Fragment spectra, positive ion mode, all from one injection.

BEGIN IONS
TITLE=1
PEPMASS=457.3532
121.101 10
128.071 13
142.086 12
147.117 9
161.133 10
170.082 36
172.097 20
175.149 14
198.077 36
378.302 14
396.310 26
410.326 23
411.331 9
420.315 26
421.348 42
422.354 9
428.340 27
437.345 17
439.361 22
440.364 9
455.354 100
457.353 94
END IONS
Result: Best ion formula, uncertain: C24H50NaO6+. This ion alone may not settle the call. Much of the strong signal is not assigned to this ion. Observed at 515 s.

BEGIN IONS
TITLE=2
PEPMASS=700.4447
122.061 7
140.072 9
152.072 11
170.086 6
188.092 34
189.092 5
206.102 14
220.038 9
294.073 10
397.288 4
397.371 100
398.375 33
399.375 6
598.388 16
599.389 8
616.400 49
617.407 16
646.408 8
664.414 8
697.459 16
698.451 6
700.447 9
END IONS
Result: Best ion formula, uncertain: C35H68NNaO9P+. A better scan would help confirm this. Observed at 520 s.

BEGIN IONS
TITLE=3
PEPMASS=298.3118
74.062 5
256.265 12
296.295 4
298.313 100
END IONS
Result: Ion C19H40NO+, likely [M+H]+ of C19H39NO; structure open. Observed at 553 s.
Structure candidates for C19H39NO [M+H]+, most likely first: Hexadecanoic acid propylamide, CCCCCCCCCCCCCCCC(=O)NCCC, p=24%; Palmitoylisopropylamide, CCCCCCCCCCCCCCCC(=O)NC(C)C, p=9%; something else, p=67%

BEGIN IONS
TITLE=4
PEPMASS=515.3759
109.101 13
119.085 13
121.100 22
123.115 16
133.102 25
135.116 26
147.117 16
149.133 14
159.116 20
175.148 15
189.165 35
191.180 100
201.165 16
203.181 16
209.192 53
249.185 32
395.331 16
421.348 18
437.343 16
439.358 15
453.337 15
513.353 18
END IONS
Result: Main product ions: 209.192 C14H25O+, 191.180 C14H23+, 189.165 C14H21+. Best ion formula, uncertain: C32H51O5+. Observed at 540 s.

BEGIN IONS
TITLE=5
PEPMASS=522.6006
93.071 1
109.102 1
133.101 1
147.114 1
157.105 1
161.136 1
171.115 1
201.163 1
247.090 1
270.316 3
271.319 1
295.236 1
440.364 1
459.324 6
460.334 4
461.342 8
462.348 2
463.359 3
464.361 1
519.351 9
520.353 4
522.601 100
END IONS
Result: Best ion formula, uncertain: C36H76N+. A better scan would help confirm this. Observed at 558 s.

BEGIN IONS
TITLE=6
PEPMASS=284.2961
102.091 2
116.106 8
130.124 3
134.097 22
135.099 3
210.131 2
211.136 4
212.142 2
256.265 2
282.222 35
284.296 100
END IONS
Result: Best ion formula, uncertain: C18H38NO+. Observed at 531 s.

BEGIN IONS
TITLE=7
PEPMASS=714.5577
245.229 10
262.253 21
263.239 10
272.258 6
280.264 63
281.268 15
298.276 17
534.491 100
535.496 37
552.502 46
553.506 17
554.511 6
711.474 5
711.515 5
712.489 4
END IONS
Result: Ion C40H76NO9+, likely [M+H]+ of C40H75NO9; structure open. Observed at 546 s.

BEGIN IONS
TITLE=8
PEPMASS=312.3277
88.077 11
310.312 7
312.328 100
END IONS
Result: Ion C20H42NO+, likely [M+H]+ of C20H41NO; structure open. Observed at 565 s.
Structure candidates for C20H41NO [M+H]+, most likely first: 4-hexadecylmorpholine, CCCCCCCCCCCCCCCCN1CCOCC1, p=34%; something else, p=66%

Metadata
Source given for the study: food metagenome
Mass spectrometer: maXis
This injection: method: C18 reverse phase, positive ESI, maXis Impact HD; material: food
Study: GFOP - Food - Plate1-26;28
